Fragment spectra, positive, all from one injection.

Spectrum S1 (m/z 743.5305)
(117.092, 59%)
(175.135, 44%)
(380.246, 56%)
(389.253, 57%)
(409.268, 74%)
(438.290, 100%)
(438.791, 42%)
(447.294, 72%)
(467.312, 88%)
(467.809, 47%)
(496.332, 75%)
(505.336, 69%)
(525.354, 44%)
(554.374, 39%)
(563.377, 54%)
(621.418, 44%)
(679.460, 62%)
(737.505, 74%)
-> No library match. No formula scored well. tR 616 s.

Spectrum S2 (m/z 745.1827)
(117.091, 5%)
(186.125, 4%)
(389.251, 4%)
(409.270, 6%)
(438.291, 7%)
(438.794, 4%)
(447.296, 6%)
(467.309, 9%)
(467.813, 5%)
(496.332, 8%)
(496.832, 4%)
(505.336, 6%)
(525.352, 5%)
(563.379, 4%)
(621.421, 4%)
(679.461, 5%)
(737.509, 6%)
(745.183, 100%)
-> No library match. No formula scored well. tR 605 s.

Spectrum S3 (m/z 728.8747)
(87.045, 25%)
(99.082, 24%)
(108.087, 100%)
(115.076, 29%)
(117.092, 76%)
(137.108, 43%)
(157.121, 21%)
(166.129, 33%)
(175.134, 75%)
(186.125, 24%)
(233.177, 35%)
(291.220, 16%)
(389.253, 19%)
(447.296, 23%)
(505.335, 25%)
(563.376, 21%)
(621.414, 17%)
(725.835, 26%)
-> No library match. No formula scored well. Low-mass fragments fit 137.108 C8H13N2+, 87.045 C4H7O2+. tR 615 s.

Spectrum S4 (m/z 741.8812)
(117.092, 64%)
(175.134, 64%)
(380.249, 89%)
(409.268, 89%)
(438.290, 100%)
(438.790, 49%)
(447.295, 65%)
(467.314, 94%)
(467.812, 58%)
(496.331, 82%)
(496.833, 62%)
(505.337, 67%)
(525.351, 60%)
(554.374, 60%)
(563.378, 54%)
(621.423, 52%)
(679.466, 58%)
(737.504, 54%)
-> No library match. No formula scored well. tR 607 s.

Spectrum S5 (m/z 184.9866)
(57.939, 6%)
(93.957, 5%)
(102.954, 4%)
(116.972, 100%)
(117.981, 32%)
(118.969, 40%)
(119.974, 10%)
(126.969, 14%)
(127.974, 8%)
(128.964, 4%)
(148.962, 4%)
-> Likely inorganic or metal-containing ion. Confidence 0.80. tR 621 s.

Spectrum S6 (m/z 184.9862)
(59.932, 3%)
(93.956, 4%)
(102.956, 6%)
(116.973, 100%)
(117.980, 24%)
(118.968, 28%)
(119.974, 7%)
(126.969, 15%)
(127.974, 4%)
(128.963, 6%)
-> Likely inorganic or metal-containing ion. Confidence 0.80. tR 632 s.

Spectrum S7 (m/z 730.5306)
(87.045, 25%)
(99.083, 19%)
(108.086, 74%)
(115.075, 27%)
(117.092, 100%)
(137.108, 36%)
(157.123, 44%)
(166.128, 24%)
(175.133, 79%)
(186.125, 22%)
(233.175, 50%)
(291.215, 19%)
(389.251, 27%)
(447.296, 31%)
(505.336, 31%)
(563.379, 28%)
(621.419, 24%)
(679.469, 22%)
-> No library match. No formula scored well. Low-mass fragments fit 137.108 C8H13N2+, 87.045 C4H7O2+. tR 606 s.

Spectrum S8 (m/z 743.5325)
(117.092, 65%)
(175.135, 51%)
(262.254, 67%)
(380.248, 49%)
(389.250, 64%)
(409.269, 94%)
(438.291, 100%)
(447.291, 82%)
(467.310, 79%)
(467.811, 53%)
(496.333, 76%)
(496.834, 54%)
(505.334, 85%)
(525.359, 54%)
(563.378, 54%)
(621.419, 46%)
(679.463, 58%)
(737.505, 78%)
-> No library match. No formula scored well. Low-mass fragments fit 117.092 C6H13O2+. tR 604 s.

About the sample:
Organism: Homo sapiens
Instrument: maXis
Preparation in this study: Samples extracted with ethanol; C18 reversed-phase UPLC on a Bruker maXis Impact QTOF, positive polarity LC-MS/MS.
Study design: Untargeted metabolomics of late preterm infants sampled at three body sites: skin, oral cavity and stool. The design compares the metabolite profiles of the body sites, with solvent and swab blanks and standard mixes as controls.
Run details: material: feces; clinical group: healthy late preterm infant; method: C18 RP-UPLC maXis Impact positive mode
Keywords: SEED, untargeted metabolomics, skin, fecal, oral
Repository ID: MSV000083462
